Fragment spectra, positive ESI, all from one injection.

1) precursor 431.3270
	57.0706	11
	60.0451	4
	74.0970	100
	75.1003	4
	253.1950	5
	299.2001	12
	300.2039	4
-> Best ion formula, uncertain: C26H43N2O3+. It comes off at 7.3 min.
Assigned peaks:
  253.1950 C19H25+
  74.0970 C4H12N+
  57.0706 C4H9+

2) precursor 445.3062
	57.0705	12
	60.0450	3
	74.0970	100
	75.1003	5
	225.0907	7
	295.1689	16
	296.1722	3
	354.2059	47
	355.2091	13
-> Best ion formula, uncertain: C26H41N2O4+. It comes off at 7.4 min.
Assigned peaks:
  225.0907 C15H13O2+
  74.0970 C4H12N+
  57.0705 C4H9+

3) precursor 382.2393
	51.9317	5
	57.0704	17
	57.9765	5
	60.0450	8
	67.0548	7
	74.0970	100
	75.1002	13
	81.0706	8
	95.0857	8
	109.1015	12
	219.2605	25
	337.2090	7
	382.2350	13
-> Small ions: 109.1015 C8H13+, 95.0857 C7H11+, 74.0970 C4H12N+, 67.0548 C5H7+, 60.0450 C2H6NO+, 57.0704 C4H9+. It comes off at 7.3 min.

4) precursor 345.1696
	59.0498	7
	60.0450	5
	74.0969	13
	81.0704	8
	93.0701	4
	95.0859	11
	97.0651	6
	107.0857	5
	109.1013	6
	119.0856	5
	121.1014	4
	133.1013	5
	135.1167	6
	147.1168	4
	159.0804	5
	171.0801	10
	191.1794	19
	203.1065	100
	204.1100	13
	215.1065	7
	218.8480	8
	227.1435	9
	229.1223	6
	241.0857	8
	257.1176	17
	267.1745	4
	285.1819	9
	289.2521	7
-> Likely formula C20H24O5 ([M+H]+, ion C20H25O5+). It comes off at 7.4 min.
Assigned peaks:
  267.1745 C19H23O+ (CH2O4 lost)
  257.1176 C16H17O3+ (C4H8O2 lost)
  241.0857 C15H13O3+
  229.1223 C15H17O2+
  227.1435 C16H19O+
  215.1065 C14H15O2+
  203.1065 C13H15O2+
  171.0801 C12H11O+
  159.0804 C11H11O+
  147.1168 C11H15+
  135.1167 C10H15+
  119.0856 C9H11+
  109.1013 C8H13+
  107.0857 C8H11+
  97.0651 C6H9O+
  95.0859 C7H11+
  93.0701 C7H9+
  81.0704 C6H9+
  59.0498 C3H7O+

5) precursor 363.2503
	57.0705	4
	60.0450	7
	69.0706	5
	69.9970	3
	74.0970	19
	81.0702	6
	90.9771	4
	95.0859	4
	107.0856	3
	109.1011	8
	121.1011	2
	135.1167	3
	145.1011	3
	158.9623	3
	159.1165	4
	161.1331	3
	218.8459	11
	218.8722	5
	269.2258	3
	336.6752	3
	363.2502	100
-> Ion formula C20H36NaO4+; adduct and structure open. This scan alone may not settle the call. It comes off at 7.2 min.

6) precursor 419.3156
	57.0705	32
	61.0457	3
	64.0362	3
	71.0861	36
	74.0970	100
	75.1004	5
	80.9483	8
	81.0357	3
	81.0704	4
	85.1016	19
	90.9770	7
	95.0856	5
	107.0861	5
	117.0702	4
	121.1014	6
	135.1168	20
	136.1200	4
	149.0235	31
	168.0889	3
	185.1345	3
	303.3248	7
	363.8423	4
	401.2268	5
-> Likely formula C26H42O4 ([M+H]+, ion C26H43O4+). Class: Benzene and substituted derivatives. It comes off at 7.4 min.
Candidates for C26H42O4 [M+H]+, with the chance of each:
  Diisononyl phthalate, CC(C)CCCCCCOC(=O)c1ccccc1C(=O)OCCCCCCC(C)C (0.30)
  Bis(3,5,5-trimethylhexyl) phthalate, CC(CCOC(=O)c1ccccc1C(=O)OCCC(C)CC(C)(C)C)CC(C)(C)C (0.06)
  CC(C)CCCCCCCOC(=O)c1ccccc1C(=O)OCCCCCC(C)C (0.03)
  not listed (0.61)
Assigned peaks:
  149.0235 C8H5O3+
  135.1168 C10H15+
  117.0702 C9H9+
  107.0861 C8H11+
  95.0856 C7H11+
  85.1016 C6H13+
  71.0861 C5H11+
  57.0705 C4H9+

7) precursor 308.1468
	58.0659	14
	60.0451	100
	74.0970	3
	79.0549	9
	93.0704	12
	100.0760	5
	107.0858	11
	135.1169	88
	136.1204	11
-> Small ions: 135.1169 C10H15+, 107.0858 C8H11+, 100.0760 C5H10NO+, 93.0704 C7H9+. It comes off at 7.3 min.

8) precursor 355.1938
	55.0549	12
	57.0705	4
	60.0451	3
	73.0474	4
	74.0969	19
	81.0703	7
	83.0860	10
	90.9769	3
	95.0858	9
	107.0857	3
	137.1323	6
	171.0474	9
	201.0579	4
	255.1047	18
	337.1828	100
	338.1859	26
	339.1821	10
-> Formula candidates: C20H24FN4O+ (63% of fragment height). Top candidate: [M+H]+ of C20H23FN4O. Assuming C20H24FN4O+: assigned ions: 337.1828 C20H22FN4+, 255.1047 C14H12FN4+, 137.1323 C10H17+, 95.0858 C7H11+, 83.0860 C6H11+, 81.0703 C6H9+, 74.0969 C4H12N+, 55.0549 C4H7+. It comes off at 7.3 min.

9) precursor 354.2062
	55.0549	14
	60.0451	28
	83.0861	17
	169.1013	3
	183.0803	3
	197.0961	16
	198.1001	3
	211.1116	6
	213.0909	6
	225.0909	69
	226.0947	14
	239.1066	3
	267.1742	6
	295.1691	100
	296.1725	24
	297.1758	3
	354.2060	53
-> Best ion formula, uncertain: C22H28NO3+. It comes off at 7.4 min.
Assigned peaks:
  354.2060 C22H28NO3+ precursor
  295.1691 C20H23O2+ (C2H5NO lost)
  267.1742 C19H23O+ (C3H5NO2 lost)
  225.0909 C15H13O2+
  213.0909 C14H13O2+
  211.1116 C15H15O+
  197.0961 C14H13O+
  83.0861 C6H11+
  60.0451 C2H6NO+
  55.0549 C4H7+

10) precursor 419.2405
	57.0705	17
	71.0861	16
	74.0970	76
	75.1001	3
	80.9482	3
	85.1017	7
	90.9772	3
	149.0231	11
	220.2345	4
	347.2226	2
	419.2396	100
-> Best ion formula, uncertain: C22H36NaO6+. It comes off at 7.3 min.

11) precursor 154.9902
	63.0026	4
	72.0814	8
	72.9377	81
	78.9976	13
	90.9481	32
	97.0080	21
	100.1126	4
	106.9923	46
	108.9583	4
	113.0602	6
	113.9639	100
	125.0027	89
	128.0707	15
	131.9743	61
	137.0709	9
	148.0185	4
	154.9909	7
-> Probably not a sample metabolite as such: iron adduct ion, FeC4H7N2O+. It comes off at 7.3 min.

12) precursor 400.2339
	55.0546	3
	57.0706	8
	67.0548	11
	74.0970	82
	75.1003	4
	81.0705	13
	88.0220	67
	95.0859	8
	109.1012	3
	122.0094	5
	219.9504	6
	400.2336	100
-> Best ion formula, uncertain: C20H34NO7+. This scan alone may not settle the call. It comes off at 7.3 min.
Assigned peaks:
  400.2336 C20H34NO7+ precursor
  95.0859 C7H11+
  81.0705 C6H9+
  67.0548 C5H7+
  57.0706 C4H9+
  55.0546 C4H7+

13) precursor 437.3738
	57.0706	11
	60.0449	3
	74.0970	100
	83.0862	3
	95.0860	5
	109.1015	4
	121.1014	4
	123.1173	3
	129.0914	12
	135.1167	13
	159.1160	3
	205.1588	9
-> Best ion formula, uncertain: C26H49N2O3+. This ion alone may not settle the call. It comes off at 7.3 min.
Assigned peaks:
  205.1588 C14H21O+
  135.1167 C10H15+
  129.0914 C7H13O2+
  95.0860 C7H11+
  74.0970 C4H12N+
  57.0706 C4H9+

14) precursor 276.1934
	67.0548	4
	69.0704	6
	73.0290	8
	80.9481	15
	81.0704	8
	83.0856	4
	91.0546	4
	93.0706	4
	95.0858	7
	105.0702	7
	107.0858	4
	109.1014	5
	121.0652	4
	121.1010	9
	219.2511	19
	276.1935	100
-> Ion formula C15H27NNaO2+; adduct and structure open. This ion alone may not settle the call. It comes off at 7.3 min.
Assigned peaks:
  276.1935 C15H27NNaO2+ precursor
  121.0652 C8H9O+
  109.1014 C8H13+
  107.0858 C8H11+
  105.0702 C8H9+
  95.0858 C7H11+
  93.0706 C7H9+
  91.0546 C7H7+
  83.0856 C6H11+
  81.0704 C6H9+
  73.0290 C3H5O2+
  69.0704 C5H9+
  67.0548 C5H7+

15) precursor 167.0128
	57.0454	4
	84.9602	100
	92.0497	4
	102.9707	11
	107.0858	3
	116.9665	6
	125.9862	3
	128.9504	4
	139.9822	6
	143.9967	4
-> Likely inorganic or metal-containing ion. It comes off at 7.3 min.

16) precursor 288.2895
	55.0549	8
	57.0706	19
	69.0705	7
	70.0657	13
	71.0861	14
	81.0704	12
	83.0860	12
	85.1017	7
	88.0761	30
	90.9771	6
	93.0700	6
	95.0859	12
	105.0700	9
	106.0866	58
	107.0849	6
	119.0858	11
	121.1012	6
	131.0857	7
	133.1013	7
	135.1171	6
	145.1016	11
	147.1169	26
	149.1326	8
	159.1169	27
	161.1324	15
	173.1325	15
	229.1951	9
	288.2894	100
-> Best ion formula, uncertain: C17H38NO2+. It comes off at 7.2 min.
Assigned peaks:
  288.2894 C17H38NO2+ precursor
  149.1326 C11H17+
  135.1171 C10H15+
  107.0849 C8H11+
  95.0859 C7H11+
  93.0700 C7H9+
  85.1017 C6H13+
  83.0860 C6H11+
  81.0704 C6H9+
  71.0861 C5H11+
  69.0705 C5H9+
  57.0706 C4H9+
  55.0549 C4H7+

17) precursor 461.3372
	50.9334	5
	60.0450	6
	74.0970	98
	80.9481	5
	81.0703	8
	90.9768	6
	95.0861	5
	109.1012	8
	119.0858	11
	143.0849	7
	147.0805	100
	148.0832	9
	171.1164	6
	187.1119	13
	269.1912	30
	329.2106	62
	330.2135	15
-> Best ion formula, uncertain: C27H45N2O4+. It comes off at 7.2 min.
Assigned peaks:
  269.1912 C19H25O+
  187.1119 C13H15O+
  171.1164 C13H15+
  147.0805 C10H11O+
  143.0849 C11H11+
  119.0858 C9H11+
  109.1012 C8H13+
  95.0861 C7H11+
  81.0703 C6H9+
  74.0970 C4H12N+
  60.0450 C2H6NO+

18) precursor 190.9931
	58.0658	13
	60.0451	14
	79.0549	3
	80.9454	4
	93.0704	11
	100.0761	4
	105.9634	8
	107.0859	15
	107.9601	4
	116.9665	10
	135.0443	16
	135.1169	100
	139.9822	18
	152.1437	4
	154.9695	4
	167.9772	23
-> Likely inorganic or metal-containing ion. This scan alone may not settle the call. It comes off at 7.3 min.

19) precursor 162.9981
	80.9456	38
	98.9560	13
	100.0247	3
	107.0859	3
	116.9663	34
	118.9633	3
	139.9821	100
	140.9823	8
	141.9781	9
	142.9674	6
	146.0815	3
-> Likely inorganic or metal-containing ion. It comes off at 7.2 min.

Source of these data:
Source given for the study: environmental samples
Mass spectrometer: Q Exactive HF
Study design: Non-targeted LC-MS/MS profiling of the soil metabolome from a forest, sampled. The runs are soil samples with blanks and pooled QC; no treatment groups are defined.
Preparation in this study: Soil extracts analysed by LC-MS/MS on a Q Exactive HF in positive mode.
Material: forest soil
Setting: forest
Method: positive mode LC-MS/MS, Q Exactive HF
Data set: Tuebingen Forest Soil Meta-Metabolome
